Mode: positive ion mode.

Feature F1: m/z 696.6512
100.1112(7)
264.2691(28) C18H34N+
282.2827(5)
323.2292(3)
369.3530(3)
579.5293(3)
580.4628(3)
581.5420(13)
600.6155(4)
612.6149(14)
628.6471(3)
630.6224(100) C42H80NO2+ (loss of CH6O3)
636.5034(19)
636.6251(11)
636.6559(3)
645.5472(55)
645.6020(3)
648.5557(12)
648.6250(10)
654.5604(5)
654.6422(57) C41H84NO4+ (loss of C2H2O)
696.6533(9) C43H86NO5+ (precursor)
Call: Best ion formula, uncertain: C43H86NO5+. This scan alone may not settle the call. (p = 0.78). RT 508 s.

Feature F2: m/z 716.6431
267.2691(3)
341.3060(19) C21H41O3+
397.3315(2)
415.3428(8) C24H47O5+
607.5679(5) C39H75O4+ (loss of C3H11NO3)
619.5297(30)
681.6046(100) C42H81O6+ (loss of H2O + NH3)
699.6164(5) C42H83O7+ (loss of NH3)
716.6415(23) C42H86NO7+ (precursor)
Call: Tentatively CCCCCCCCCCCCCCCCCC(=O)OCC(O)COCC(CO)OC(=O)CCCCCCCCCCCCCCCCC or a related isomer (C42H82O7, [M+NH4]+). Likely class: Glycerolipids. (p = 0.52). RT 501 s.
Possible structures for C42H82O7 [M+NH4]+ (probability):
  CCCCCCCCCCCCCCCCCC(=O)OCC(O)COCC(O)COC(=O)CCCCCCCCCCCCCCCCC (12%)
  CCCCCCCCCCCCCCCCCC(=O)OCC(COCC(O)CO)OC(=O)CCCCCCCCCCCCCCCCC (7%)
  CCCCCCCCCCCCCCCCCC(=O)OC(CO)COCC(CO)OC(=O)CCCCCCCCCCCCCCCCC (6%)
  CCCCCCCCCCCCCCCCCC(=O)OCC(O)COCC(CO)OC(=O)CCCCCCCCCCCCCCCCC (4%)
  CCCCCCCCCCCCCCCCCC(=O)OCC(COC(=O)CCCCCCCCCCCCCCCCC)OCC(O)CO (in silico) (3%)
  something else (68%)

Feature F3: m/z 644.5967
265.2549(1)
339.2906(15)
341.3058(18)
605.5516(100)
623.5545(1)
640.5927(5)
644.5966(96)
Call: Best ion formula, uncertain: C40H79NNaO3+. RT 507 s.

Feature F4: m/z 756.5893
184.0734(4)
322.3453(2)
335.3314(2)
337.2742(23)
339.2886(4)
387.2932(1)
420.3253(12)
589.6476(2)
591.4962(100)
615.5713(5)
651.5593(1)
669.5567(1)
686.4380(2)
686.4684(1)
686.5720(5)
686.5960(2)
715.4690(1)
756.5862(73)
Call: Tentative formulas, best first: C43H83NO7P+, score 0.33; C41H84NNaO7P+, score 0.10. RT 473 s.

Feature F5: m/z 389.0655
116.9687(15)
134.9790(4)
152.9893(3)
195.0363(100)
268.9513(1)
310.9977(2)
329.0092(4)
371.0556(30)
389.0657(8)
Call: The ion at 195.0363 would be the monomer if this is a proton-bound dimer. Losses from the precursor: H2O to 371.0556. RT 504 s.

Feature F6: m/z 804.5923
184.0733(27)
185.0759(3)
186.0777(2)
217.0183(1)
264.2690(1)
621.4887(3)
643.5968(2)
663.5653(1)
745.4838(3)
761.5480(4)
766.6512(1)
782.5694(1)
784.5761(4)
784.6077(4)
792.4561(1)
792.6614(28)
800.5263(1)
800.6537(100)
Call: The ion is C45H84NNaO7P+. This ion alone may not settle the call. Some main peaks are unassigned, so the spectrum may be mixed. RT 475 s.

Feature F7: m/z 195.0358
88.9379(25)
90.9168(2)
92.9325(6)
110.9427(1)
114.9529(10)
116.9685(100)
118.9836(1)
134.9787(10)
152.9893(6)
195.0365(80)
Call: Reads as inorganic or metal-containing ion. (p = 0.80). RT 449 s.

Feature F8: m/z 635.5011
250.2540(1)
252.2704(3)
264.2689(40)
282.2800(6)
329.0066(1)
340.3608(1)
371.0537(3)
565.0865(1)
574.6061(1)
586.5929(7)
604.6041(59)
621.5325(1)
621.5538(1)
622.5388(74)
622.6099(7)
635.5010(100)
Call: The ion is C37H72KO5+. This ion alone may not settle the call. Some main peaks are unassigned, so the spectrum may be mixed. RT 505 s.

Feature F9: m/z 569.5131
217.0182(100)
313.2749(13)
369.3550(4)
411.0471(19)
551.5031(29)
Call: The ion is C35H69O5+. Some main peaks are unassigned, so the spectrum may be mixed. RT 477 s.

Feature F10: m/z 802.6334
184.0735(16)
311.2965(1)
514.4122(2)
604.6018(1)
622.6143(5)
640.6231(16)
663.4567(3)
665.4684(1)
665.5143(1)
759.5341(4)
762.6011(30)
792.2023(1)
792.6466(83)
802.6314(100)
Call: Best ion formula, uncertain: C45H89NO8P+. RT 458 s.

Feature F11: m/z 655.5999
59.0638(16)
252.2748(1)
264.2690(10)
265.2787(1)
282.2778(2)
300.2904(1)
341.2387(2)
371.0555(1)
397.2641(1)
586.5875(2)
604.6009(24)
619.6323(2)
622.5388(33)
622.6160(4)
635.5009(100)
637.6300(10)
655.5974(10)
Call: Best ion formula, uncertain: C42H80NaO3+. This ion alone may not settle the call. Some main peaks are unassigned, so the spectrum may be mixed. RT 505 s.

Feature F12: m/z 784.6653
184.0730(18) C9H12O4+•
264.2682(8) C18H34N+
282.2792(1)
574.5883(1)
577.5160(1)
586.5945(4) C40H76NO+ (loss of C6H14O7)
599.5045(2)
601.5161(1)
604.6016(18) C40H78NO2+ (loss of C6H12O6)
617.5093(6)
622.6166(3)
630.6146(1)
641.5876(47) C43H77O3+ (loss of C3H13NO5)
642.5871(2)
643.5999(42) C43H79O3+ (loss of C3H11NO5)
723.4955(3)
725.5098(3)
766.6551(46) C46H88NO7+ (loss of H2O)
782.1254(1)
782.5834(100)
Call: The ion is C46H90NO8+. (p = 0.91). RT 475 s.

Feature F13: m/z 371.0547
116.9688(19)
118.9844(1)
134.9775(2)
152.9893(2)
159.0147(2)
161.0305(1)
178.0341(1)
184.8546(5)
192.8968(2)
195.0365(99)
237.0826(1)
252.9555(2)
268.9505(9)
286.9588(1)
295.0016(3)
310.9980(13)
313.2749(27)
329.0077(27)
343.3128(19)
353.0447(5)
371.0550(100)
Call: Reads as metal adduct ion. (p = 0.78). RT 504 s.

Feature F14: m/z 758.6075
184.0733(30) C5H15NO4P+
313.2073(1)
321.2106(4)
339.2230(4)
377.2364(2)
617.5876(46) C41H77O3+ (loss of C2H8NO4P)
633.4794(13)
693.4921(8)
693.5615(100) C42H78O5P+ (loss of CH7NO2)
Call: Best ion formula, uncertain: C43H85NO7P+. This scan alone may not settle the call. (p = 0.81). RT 478 s.

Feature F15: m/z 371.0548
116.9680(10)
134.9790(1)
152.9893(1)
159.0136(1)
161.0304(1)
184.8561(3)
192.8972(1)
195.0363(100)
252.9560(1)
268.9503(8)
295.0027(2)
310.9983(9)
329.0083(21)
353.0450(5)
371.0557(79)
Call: Reads as metal adduct ion. (p = 0.78). RT 449 s.

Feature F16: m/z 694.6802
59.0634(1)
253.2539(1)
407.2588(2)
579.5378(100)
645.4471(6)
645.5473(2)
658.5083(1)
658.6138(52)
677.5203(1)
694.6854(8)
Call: Reads as inorganic or metal-containing ion. (p = 0.80). RT 524 s.

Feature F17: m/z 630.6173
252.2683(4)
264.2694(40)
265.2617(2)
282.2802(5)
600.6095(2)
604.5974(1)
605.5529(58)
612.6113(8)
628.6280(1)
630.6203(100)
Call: The ion is C42H80NO2+. RT 507 s.

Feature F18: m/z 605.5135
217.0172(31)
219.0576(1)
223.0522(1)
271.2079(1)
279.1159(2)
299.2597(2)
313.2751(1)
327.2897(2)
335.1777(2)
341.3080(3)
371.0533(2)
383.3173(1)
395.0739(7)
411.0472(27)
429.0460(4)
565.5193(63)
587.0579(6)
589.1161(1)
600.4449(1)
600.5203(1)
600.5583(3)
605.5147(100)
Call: Best ion formula, uncertain: C36H70NaO5+. This ion alone may not settle the call. RT 492 s.

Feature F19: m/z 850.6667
184.0730(13) C5H15NO4P+
265.2532(1)
603.5362(56) C39H71O4+
667.6201(1)
791.6145(2)
848.0186(1)
850.6727(100) C50H93NO7P+ (precursor)
Call: Best ion formula, uncertain: C50H93NO7P+. This scan alone may not settle the call. (p = 0.67). RT 483 s.

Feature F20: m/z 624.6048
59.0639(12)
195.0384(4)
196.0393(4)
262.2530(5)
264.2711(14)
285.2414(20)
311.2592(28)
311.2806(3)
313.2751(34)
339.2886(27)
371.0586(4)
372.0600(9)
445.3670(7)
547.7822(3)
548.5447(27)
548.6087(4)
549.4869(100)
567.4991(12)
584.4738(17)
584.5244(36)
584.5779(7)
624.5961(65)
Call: Reads as inorganic or metal-containing ion. This scan alone may not settle the call. (p = 0.78). RT 448 s.

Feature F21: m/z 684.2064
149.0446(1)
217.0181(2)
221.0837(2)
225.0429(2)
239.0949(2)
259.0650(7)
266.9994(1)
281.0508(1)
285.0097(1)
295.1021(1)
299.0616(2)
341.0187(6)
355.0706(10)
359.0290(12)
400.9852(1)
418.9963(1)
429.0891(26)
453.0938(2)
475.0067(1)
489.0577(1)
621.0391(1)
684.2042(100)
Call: Reads as siloxane background ion. (p = 0.95). RT 485 s.

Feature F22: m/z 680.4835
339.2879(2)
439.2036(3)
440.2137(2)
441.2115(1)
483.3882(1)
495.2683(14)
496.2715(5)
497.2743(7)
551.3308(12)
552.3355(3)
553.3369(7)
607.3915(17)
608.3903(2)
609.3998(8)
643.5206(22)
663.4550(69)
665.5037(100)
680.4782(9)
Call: The ion is C42H67NO4P+. Some main peaks are unassigned, so the spectrum may be mixed. RT 457 s.

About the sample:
Species: Mus musculus
Sample: time: 10.4 months of age; treatment: western diet (maternal); material: plasma; method: QTOF positive mode
Project: Metabolomics Workbench ST000779 - GNPS - Lipidomics pilot project for mice exposure to bisphenol A and high fat diets
Repository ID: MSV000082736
